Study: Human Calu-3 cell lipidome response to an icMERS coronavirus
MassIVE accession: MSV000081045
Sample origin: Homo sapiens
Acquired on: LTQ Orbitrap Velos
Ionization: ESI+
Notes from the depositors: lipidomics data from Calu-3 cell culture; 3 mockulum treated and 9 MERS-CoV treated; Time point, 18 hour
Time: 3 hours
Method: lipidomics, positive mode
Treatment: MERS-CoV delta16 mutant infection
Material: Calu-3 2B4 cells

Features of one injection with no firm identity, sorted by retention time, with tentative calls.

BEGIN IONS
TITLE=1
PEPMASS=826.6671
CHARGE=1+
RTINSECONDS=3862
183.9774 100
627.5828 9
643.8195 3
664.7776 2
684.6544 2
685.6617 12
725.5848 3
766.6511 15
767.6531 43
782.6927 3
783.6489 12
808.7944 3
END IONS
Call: Best ion formula, uncertain: C48H93NO7P+. Another ion of the same compound would help confirm this. Estimated probability 0.54.
Peak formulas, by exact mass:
  685.6617 C43H90O3P+

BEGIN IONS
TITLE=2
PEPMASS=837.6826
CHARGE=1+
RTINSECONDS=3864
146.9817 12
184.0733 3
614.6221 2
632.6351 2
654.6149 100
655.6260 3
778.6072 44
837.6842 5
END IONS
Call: Probably SM 42:1;O2, C47H95N2O6P, as [M+Na]+. Estimated probability 0.83.
Peak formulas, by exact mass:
  146.9817 C2H5NaO4P+
  778.6072 C44H86NNaO6P+ loss of C3H9N
  837.6842 C47H95N2NaO6P+ (precursor)

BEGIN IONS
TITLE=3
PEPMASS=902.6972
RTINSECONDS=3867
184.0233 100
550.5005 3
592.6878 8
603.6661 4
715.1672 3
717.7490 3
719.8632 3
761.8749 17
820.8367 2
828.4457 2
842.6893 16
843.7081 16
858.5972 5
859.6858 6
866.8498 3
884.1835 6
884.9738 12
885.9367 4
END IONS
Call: The ion is C52H98NNaO7P+. Another ion of the same compound would help confirm this.

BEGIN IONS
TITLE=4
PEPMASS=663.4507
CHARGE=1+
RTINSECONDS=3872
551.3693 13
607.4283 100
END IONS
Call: [M+H]+ of C42H63O4P, probably Tris(2,4-di-tert-butylphenyl)phosphate, CC(C)(C)c1ccc(OP(=O)(Oc2ccc(C(C)(C)C)cc2C(C)(C)C)Oc2ccc(C(C)(C)C)cc2C(C)(C)C)c(C(C)(C)C)c1. A better scan would help confirm this. Estimated probability 0.74.
Peak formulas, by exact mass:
  607.4283 C39H60O3P+ loss of C3H4O
Possible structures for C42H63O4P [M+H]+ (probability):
  0.74 Tris(2,4-di-tert-butylphenyl)phosphate, CC(C)(C)c1ccc(OP(=O)(Oc2ccc(C(C)(C)C)cc2C(C)(C)C)Oc2ccc(C(C)(C)C)cc2C(C)(C)C)c(C(C)(C)C)c1
  0.04 tris(3,5-ditert-butylphenyl) phosphate, CC(C)(C)c1cc(OP(=O)(Oc2cc(C(C)(C)C)cc(C(C)(C)C)c2)Oc2cc(C(C)(C)C)cc(C(C)(C)C)c2)cc(C(C)(C)C)c1
  0.22 none of these

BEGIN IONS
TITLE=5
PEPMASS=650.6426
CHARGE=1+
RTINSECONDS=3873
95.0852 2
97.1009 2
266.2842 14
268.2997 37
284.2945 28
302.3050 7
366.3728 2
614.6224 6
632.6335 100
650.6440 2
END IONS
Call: Tentatively the lipid Cer 42:1;O2 (C42H83NO3, [M+H]+). Estimated probability 0.67.
Peak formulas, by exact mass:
  266.2842 C18H36N+
  268.2997 C18H38N+
  284.2945 C18H38NO+
  302.3050 C18H40NO2+
  614.6224 C42H80NO+ loss of 2 H2O
  632.6335 C42H82NO2+ loss of H2O
  650.6440 C42H84NO3+ (precursor)

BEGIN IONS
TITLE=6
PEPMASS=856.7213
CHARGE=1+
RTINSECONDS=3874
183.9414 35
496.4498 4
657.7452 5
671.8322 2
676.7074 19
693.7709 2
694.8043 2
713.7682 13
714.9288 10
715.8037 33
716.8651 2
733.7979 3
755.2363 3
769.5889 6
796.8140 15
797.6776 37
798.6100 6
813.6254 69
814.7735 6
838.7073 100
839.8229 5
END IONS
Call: Best ion formula, uncertain: C50H98NO9+.

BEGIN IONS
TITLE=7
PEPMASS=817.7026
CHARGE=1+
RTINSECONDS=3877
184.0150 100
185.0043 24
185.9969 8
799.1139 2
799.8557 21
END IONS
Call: Best ion formula, uncertain: C47H96N2O6P+. The selected precursor is its M+2 isotope peak. Estimated probability 0.55.

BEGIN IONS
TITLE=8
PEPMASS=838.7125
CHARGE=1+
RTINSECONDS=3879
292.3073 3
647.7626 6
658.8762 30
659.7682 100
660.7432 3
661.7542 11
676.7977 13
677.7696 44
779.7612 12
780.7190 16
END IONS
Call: The ion is C50H96NO8+. A better scan would help confirm this. Some main peaks are unassigned, so the spectrum may be mixed.

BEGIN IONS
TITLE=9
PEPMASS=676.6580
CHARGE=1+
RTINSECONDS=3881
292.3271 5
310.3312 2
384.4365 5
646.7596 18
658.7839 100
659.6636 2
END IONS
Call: Likely inorganic or metal-containing ion. Estimated probability 0.80.

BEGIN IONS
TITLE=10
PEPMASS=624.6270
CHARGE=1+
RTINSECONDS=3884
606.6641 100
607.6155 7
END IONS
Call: Best ion formula, uncertain: C40H82NO3+. Some main peaks are unassigned, so the spectrum may be mixed.

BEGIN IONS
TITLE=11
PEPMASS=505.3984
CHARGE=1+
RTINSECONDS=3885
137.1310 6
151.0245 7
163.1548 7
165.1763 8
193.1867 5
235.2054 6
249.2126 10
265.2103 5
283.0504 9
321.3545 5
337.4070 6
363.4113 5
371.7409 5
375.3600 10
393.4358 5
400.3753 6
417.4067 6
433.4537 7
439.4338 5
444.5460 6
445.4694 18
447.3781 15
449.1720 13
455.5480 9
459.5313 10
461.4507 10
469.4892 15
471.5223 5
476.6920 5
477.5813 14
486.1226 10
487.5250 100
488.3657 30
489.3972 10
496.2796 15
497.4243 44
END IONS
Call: Best ion formula, uncertain: C30H53N2O4+. A better scan would help confirm this.

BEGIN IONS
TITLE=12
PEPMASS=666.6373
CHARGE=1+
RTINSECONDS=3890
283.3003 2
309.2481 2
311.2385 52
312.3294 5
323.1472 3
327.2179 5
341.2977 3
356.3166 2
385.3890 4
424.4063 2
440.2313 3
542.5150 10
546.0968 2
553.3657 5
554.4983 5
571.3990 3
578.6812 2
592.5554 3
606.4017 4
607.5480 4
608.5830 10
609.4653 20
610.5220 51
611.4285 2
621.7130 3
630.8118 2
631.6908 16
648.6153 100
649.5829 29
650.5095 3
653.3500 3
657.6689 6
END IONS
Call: Best ion formula, uncertain: C42H84NO4+. A better scan would help confirm this. Some main peaks are unassigned, so the spectrum may be mixed.

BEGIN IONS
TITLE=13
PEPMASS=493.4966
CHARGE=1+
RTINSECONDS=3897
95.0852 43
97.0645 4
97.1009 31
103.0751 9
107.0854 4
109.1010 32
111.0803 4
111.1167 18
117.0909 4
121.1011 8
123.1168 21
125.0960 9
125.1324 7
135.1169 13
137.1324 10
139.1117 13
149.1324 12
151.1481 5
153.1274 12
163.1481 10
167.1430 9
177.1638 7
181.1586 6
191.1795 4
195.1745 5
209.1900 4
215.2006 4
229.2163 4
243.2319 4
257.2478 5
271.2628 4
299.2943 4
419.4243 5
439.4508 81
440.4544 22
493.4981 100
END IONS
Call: Best ion formula, uncertain: C33H65O2+. A better scan would help confirm this. Estimated probability 0.68.
Peak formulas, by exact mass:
  95.0852 C7H11+
  97.0645 C6H9O+
  97.1009 C7H13+
  103.0751 C5H11O2+
  107.0854 C8H11+
  109.1010 C8H13+
  111.0803 C7H11O+
  111.1167 C8H15+
  117.0909 C6H13O2+
  121.1011 C9H13+
  123.1168 C9H15+
  125.0960 C8H13O+
  125.1324 C9H17+
  135.1169 C10H15+
  137.1324 C10H17+
  139.1117 C9H15O+
  149.1324 C11H17+
  151.1481 C11H19+
  153.1274 C10H17O+
  163.1481 C12H19+
  167.1430 C11H19O+
  177.1638 C13H21+
  181.1586 C12H21O+
  191.1795 C14H23+
  195.1745 C13H23O+
  209.1900 C14H25O+
  215.2006 C13H27O2+
  229.2163 C14H29O2+
  243.2319 C15H31O2+
  257.2478 C16H33O2+
  271.2628 C17H35O2+
  299.2943 C19H39O2+
  419.4243 C29H55O+ loss of C4H10O
  439.4508 C29H59O2+ loss of C4H6
  493.4981 C33H65O2+ (precursor)

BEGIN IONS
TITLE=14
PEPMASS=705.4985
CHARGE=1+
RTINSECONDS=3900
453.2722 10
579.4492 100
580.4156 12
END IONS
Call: Best ion formula, uncertain: C45H70O4P+. A better scan would help confirm this.

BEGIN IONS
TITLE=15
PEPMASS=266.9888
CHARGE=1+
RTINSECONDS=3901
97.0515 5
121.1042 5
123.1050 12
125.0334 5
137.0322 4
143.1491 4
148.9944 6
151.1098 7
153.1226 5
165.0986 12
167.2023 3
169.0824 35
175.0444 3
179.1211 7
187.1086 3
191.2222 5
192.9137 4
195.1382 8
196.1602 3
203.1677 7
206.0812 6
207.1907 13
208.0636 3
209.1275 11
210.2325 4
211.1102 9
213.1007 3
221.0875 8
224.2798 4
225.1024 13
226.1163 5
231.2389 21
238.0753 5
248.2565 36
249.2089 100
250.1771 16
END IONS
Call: Likely inorganic or metal-containing ion. A better scan would help confirm this. Estimated probability 0.78.
